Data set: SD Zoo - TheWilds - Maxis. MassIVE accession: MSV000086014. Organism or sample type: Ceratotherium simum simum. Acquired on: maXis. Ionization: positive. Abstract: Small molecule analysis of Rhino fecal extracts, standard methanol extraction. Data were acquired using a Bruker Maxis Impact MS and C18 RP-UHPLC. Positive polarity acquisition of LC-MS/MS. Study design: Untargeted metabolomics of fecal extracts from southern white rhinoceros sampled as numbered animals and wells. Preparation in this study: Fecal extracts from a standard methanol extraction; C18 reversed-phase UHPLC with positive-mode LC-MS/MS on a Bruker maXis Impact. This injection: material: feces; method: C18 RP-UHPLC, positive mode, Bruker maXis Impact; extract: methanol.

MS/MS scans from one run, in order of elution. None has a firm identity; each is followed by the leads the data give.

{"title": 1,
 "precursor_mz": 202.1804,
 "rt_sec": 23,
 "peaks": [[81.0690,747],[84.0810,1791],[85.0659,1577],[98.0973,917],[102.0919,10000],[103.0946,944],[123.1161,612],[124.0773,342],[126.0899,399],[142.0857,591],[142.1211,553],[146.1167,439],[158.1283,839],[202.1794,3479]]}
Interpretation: Ion formula C11H24NO2+; adduct and structure open. This scan alone may not settle the call.
Peaks:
- 84.0810: C5H10N+
- 85.0659: C5H9O+
- 98.0973: C6H12N+
- 102.0919: C5H12NO+
- 123.1161: C9H15+ (C2H9NO2 lost)
- 202.1794: C11H24NO2+ (precursor)
Structure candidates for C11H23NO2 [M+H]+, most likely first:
- 0.32 4-Hydroxy-1-(2-hydroxyethyl)-2,2,6,6-tetramethylpiperidine, CC1(C)CC(O)CC(C)(C)N1CCO
- 0.03 1-(1-hydroxyethyl)-2,2,6,6-tetramethylpiperidin-4-ol, CC(O)N1C(C)(C)CC(O)CC1(C)C
- 0.65 not listed

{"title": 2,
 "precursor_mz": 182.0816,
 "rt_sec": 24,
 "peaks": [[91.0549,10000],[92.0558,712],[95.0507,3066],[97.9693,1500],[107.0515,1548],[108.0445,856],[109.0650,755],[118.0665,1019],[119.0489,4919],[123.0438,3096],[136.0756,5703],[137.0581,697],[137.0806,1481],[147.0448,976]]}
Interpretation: Likely Tyrosine, NC(Cc1ccc(O)cc1)C(=O)O (C9H11NO3, [M+H]+).
Peaks:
- 91.0549: C7H7+ benzyl/tropylium
- 108.0445: C6H6NO+ (C3H6O2 lost)
- 109.0650: C7H9O+ (C2H3NO2 lost)
- 119.0489: C8H7O+ (CH5NO2 lost)
- 136.0756: C8H10NO+ tyrosine immonium
- 147.0448: C9H7O2+ (H2O + NH3 lost)
Structure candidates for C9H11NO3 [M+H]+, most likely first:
- 0.88 Tyrosine, NC(Cc1ccc(O)cc1)C(=O)O
- 0.12 not listed

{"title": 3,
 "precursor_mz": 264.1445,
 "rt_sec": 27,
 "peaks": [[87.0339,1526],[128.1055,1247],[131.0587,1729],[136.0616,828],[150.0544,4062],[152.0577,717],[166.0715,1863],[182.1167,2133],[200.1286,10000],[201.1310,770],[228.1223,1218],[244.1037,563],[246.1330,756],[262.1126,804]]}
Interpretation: Ion formula C11H22NO6+; adduct and structure open. This scan alone may not settle the call.
Peaks:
- 136.0616: C4H10NO4+
- 150.0544: C8H8NO2+
- 166.0715: C5H12NO5+ (C6H10O lost)
- 200.1286: C10H18NO3+ (CH2O2 + H2O lost)

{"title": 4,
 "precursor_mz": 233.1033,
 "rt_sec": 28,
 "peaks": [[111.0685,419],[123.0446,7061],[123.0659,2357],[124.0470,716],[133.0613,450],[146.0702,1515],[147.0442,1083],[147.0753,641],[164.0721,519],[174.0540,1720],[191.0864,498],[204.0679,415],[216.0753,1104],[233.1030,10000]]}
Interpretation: Tentative composition C11H13N4O2+. This spectrum alone may not be enough to confirm it.
Peaks:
- 123.0659: C5H7N4+
- 147.0442: C9H7O2+ (C2H6N4 lost)
- 174.0540: C8H6N4O+•
- 233.1030: C11H13N4O2+ (precursor)
Structure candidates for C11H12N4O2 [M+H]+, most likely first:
- 0.33 5-[(2,4-diaminopyrimidin-5-yl)methyl]benzene-1,3-diol, Nc1ncc(Cc2cc(O)cc(O)c2)c(N)n1
- 0.07 4-[(2,4-diaminopyrimidin-5-yl)methyl]benzene-1,2-diol, Nc1ncc(Cc2ccc(O)c(O)c2)c(N)n1
- 0.60 not listed

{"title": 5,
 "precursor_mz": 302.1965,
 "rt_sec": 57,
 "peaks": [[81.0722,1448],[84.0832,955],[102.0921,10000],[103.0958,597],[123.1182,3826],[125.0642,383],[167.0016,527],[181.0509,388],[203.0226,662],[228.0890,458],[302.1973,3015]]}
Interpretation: Tentative composition C15H28NO5+. This scan alone may not settle the call.
Peaks:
- 102.0921: C5H12NO+
- 302.1973: C15H28NO5+ (precursor)

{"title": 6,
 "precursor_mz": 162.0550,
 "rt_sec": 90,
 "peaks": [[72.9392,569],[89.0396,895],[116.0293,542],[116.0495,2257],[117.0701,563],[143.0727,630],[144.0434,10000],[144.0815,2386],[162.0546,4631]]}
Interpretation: Ion formula C9H8NO2+; adduct and structure open. This scan alone may not settle the call.

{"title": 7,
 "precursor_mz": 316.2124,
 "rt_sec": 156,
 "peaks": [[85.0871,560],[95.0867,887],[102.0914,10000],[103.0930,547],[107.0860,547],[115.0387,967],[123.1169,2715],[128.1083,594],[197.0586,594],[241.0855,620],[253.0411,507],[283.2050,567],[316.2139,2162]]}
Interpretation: Likely formula C16H29NO5 ([M+H]+, ion C16H30NO5+).
Peaks:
- 95.0867: C7H11+
- 102.0914: C5H12NO+
- 107.0860: C8H11+
- 115.0387: C5H7O3+
- 123.1169: C9H15+
- 316.2139: C16H30NO5+ (precursor)
Structure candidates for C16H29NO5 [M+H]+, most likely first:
- 0.11 COC(=O)CCC(=O)OCCN1C(C)(C)CC(O)CC1(C)C
- 0.03 CC1(C)CC(OC(=O)CCCC(=O)O)CC(C)(C)N1CCO (in silico)
- 0.03 COC(=O)CCC(=O)OC1CC(C)(C)N(CCO)C(C)(C)C1 (in silico)
- 0.83 not listed

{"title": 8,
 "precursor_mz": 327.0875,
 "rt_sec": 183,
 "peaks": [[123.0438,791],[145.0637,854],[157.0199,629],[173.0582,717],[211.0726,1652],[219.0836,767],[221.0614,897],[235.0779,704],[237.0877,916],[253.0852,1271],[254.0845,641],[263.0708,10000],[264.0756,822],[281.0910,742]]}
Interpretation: Tentative composition C18H15O6+.
Peaks:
- 263.0708: C17H11O3+ (CH2O2 + H2O lost)

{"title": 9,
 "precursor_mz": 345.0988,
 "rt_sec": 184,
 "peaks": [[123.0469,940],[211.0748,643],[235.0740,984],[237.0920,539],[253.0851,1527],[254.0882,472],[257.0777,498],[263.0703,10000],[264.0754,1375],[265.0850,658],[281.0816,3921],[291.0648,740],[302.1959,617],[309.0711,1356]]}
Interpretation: Tentative composition C18H17O7+.
Peaks:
- 237.0920: C16H13O2+
- 263.0703: C17H11O3+ (CH6O4 lost)
- 281.0816: C17H13O4+ (CH2O2 + H2O lost)
- 291.0648: C18H11O4+ (3 H2O lost)

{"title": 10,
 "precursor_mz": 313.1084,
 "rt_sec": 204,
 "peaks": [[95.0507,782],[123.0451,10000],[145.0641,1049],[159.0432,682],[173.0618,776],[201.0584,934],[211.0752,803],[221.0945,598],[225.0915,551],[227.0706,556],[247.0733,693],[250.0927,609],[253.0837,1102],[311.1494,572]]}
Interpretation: Likely formula C18H16O5 ([M+H]+, ion C18H17O5+). This scan alone may not settle the call.
Peaks:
- 211.0752: C14H11O2+
- 225.0915: C15H13O2+ (C3H4O3 lost)
- 227.0706: C14H11O3+ (C4H6O2 lost)

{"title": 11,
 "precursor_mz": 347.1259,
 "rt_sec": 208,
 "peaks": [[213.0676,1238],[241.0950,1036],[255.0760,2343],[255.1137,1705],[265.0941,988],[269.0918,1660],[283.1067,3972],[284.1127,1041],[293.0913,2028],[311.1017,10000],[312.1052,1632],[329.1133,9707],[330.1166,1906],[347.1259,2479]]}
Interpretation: Likely formula C17H18N2O6 ([M+H]+, ion C17H19N2O6+).
Peaks:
- 241.0950: C11H15NO5+•
- 255.0760: C14H11N2O3+ (C3H8O3 lost)
- 255.1137: C15H15N2O2+ (C2H4O4 lost)
- 269.0918: C15H13N2O3+ (C2H6O3 lost)
- 283.1067: C13H17NO6+•
- 329.1133: C17H17N2O5+ (H2O lost)
- 347.1259: C17H19N2O6+ (precursor)
Structure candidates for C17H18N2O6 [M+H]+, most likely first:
- 0.20 O=Cc1cc(CCC(=O)O)c(Cc2[nH]c(C=O)cc2CCC(=O)O)[nH]1
- 0.80 not listed

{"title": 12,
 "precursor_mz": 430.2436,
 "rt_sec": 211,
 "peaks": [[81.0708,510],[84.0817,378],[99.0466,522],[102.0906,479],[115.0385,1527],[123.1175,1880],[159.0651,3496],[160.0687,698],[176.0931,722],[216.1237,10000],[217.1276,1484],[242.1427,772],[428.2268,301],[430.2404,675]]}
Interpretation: Likely COC(=O)CCC(=O)OCCN1C(C)(C)CC(OC(=O)CCC(=O)OC)CC1(C)C (C21H35NO8, [M+H]+). Class: Carboxylic acids and derivatives.
Peaks:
- 81.0708: C6H9+
- 102.0906: C5H12NO+
- 115.0385: C5H7O3+
- 123.1175: C9H15+
- 159.0651: C7H11O4+
- 216.1237: C10H18NO4+
- 430.2404: C21H36NO8+ (precursor)
Structure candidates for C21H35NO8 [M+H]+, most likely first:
- 0.78 COC(=O)CCC(=O)OCCN1C(C)(C)CC(OC(=O)CCC(=O)OC)CC1(C)C
- 0.22 not listed

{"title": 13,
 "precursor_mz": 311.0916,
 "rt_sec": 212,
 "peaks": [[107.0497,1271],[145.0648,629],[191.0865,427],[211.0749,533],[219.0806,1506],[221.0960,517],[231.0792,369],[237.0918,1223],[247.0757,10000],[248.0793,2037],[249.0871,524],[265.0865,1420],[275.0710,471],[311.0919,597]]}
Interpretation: Likely formula C18H14O5 ([M+H]+, ion C18H15O5+).
Peaks:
- 107.0497: C7H7O+
- 145.0648: C10H9O+
- 191.0865: C15H11+
- 211.0749: C14H11O2+
- 219.0806: C16H11O+ (C2H4O4 lost)
- 221.0960: C16H13O+ (C2H2O4 lost)
- 237.0918: C16H13O2+ (C2H2O3 lost)
- 247.0757: C17H11O2+ (CH2O2 + H2O lost)
- 265.0865: C17H13O3+ (CH2O2 lost)
- 275.0710: C18H11O3+ (2 H2O lost)
- 311.0919: C18H15O5+ (precursor)

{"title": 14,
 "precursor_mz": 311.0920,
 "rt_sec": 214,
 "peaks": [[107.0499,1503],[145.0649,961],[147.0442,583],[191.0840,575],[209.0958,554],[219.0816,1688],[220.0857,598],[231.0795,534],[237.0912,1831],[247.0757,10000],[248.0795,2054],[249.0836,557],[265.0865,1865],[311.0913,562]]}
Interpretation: Likely formula C18H14O5 ([M+H]+, ion C18H15O5+).
Peaks:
- 107.0499: C7H7O+
- 145.0649: C10H9O+
- 147.0442: C9H7O2+
- 209.0958: C15H13O+
- 219.0816: C16H11O+ (C2H4O4 lost)
- 237.0912: C16H13O2+ (C2H2O3 lost)
- 247.0757: C17H11O2+ (CH2O2 + H2O lost)
- 265.0865: C17H13O3+ (CH2O2 lost)
- 311.0913: C18H15O5+ (precursor)

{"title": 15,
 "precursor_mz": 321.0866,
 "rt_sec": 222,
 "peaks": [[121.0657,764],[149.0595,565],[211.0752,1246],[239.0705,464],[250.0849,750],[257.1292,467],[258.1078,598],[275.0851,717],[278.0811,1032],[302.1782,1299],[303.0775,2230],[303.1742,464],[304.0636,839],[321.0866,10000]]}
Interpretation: Ion formula C18H13N2O4+; adduct and structure open. This scan alone may not settle the call.
